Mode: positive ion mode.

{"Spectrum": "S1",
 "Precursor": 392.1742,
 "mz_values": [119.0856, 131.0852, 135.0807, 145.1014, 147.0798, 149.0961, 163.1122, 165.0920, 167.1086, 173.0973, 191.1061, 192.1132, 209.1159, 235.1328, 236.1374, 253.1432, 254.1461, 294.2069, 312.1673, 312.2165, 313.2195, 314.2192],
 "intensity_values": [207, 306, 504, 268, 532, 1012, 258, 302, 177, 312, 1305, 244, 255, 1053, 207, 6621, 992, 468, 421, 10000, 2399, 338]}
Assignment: Neutral losses: SO3 to 312.2165. By mass alone: 149.0961 C10H13O+, 135.0807 C9H11O+. Candidate ion formulas, none certain: C17H30NO7S+ (67% of fragment height). Retention time: 149 s.

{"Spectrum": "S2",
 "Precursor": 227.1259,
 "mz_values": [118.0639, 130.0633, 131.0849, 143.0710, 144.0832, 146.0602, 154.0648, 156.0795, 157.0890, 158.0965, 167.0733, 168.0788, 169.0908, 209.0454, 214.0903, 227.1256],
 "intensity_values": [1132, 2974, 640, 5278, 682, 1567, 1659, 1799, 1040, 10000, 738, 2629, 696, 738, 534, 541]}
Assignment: By mass alone: 158.0965 C11H12N+. Retention time: 158 s.

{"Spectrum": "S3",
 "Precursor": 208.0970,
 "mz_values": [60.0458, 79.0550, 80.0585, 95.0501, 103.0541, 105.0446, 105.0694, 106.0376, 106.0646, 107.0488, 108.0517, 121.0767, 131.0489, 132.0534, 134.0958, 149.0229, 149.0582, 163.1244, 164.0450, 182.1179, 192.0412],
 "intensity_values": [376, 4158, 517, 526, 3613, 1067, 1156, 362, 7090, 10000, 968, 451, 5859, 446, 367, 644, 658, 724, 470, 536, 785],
 "annotation": ["", "C6H7+ (loss of C5H7NO3)", "", "C6H7O+ (loss of C5H7NO2)", "C8H7+ (loss of C3H7NO3)", "", "C8H9+ (loss of C3H5NO3)", "", "C7H8N+ (loss of C4H6O3)", "C7H7O+ (loss of C4H7NO2)", "", "", "C9H7O+ (loss of C2H7NO2)", "", "", "C8H5O3+ (loss of C3H9N)", "", "", "", "", ""]}
Assignment: Likely 3-acetamido-3-phenylpropanoic acid, CC(=O)NC(CC(=O)O)c1ccccc1 (C11H13NO3, [M+H]+). Class: Phenylpropanoic acids. Estimated probability 0.74. Retention time: 176 s.
Candidates for C11H13NO3 [M+H]+, with the chance of each: 3-acetamido-3-phenylpropanoic acid, CC(=O)NC(CC(=O)O)c1ccccc1 (0.74); something else (0.26)

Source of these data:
Source given for the study: food metagenome
Acquired on: maXis
Material: food
Method: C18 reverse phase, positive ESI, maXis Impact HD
Extract: ethanol-water
Study: GFOP - Food - Plate1-26;28
MassIVE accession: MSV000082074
